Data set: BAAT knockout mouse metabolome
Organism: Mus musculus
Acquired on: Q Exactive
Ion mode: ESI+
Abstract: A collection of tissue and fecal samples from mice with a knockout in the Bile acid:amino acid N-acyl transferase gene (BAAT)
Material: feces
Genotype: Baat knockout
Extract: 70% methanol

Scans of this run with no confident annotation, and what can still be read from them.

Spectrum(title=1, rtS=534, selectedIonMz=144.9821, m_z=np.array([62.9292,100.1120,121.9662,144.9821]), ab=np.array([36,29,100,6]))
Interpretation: Reads as inorganic or metal-containing ion.

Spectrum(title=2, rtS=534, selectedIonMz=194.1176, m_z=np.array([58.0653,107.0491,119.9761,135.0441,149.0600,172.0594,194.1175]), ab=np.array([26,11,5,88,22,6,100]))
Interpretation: [M]+ of C11H16NO2; best candidate, uncertain: (4-carboxyphenyl)methyl-trimethylazanium, C[N+](C)(C)Cc1ccc(C(=O)O)cc1.
Ranked candidates for C11H16NO2 [M]+: (4-carboxyphenyl)methyl-trimethylazanium, C[N+](C)(C)Cc1ccc(C(=O)O)cc1 56%; (3-carboxyphenyl)methyl-trimethylazanium, C[N+](C)(C)Cc1cccc(C(=O)O)c1 6%; other 38%
Assigned peaks: m/z 58.0653 C3H8N+; m/z 107.0491 C7H7O+ (C4H9NO lost); m/z 135.0441 C8H7O2+ (C3H9N lost); m/z 149.0600 C9H9O2+ (C2H7N lost); m/z 194.1175 C11H16NO2+ precursor

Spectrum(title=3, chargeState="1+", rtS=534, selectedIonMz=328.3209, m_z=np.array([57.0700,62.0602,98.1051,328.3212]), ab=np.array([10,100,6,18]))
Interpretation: Tentatively NAE 18:0, CCCCCCCCCCCCCCCCCC(=O)NCCO or a related isomer (C20H41NO2, [M+H]+). Likely class: Organonitrogen compounds.
Ranked candidates for C20H41NO2 [M+H]+: NAE 18:0, CCCCCCCCCCCCCCCCCC(=O)NCCO 58%; other 42%
Assigned peaks: m/z 57.0700 C4H9+; m/z 62.0602 C2H8NO+; m/z 328.3212 C20H42NO2+ precursor

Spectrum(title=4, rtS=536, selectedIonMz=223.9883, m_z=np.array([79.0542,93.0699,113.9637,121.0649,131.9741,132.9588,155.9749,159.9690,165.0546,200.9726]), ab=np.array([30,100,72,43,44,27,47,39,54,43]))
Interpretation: Reads as inorganic or metal-containing ion.

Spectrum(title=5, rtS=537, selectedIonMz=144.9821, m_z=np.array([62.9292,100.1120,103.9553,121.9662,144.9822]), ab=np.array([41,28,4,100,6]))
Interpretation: Reads as inorganic or metal-containing ion.

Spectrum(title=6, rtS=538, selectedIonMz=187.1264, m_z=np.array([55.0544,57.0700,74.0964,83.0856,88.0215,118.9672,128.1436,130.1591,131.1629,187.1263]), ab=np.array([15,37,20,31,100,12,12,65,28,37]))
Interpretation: [M+H]+ of C9H18N2S; best candidate, uncertain: 3-cyclohexyl-1,1-dimethylthiourea, CN(C)C(=S)NC1CCCCC1. This scan alone may not settle the call.
Ranked candidates for C9H18N2S [M+H]+: 3-cyclohexyl-1,1-dimethylthiourea, CN(C)C(=S)NC1CCCCC1 69%; other 31%
Assigned peaks: m/z 55.0544 C4H7+; m/z 57.0700 C4H9+; m/z 74.0964 C4H12N+; m/z 83.0856 C6H11+; m/z 88.0215 C3H6NS+ (C6H13N lost); m/z 128.1436 C8H18N+ (CHNS lost); m/z 187.1263 C9H19N2S+ precursor

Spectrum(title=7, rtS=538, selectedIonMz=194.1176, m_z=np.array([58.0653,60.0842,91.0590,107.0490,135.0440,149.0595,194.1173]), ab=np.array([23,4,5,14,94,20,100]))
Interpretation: [M]+ of C11H16NO2; best candidate, uncertain: (4-carboxyphenyl)methyl-trimethylazanium, C[N+](C)(C)Cc1ccc(C(=O)O)cc1.
Ranked candidates for C11H16NO2 [M]+: (4-carboxyphenyl)methyl-trimethylazanium, C[N+](C)(C)Cc1ccc(C(=O)O)cc1 56%; (3-carboxyphenyl)methyl-trimethylazanium, C[N+](C)(C)Cc1cccc(C(=O)O)c1 6%; other 38%
Assigned peaks: m/z 58.0653 C3H8N+; m/z 107.0490 C7H7O+ (C4H9NO lost); m/z 135.0440 C8H7O2+ (C3H9N lost); m/z 149.0595 C9H9O2+ (C2H7N lost); m/z 194.1173 C11H16NO2+ precursor

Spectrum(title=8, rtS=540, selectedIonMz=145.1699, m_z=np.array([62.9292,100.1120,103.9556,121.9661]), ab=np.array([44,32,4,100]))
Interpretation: Likely formula C8H20N2 ([M+H]+, ion C8H21N2+). Much of the strong signal is not assigned to this ion.
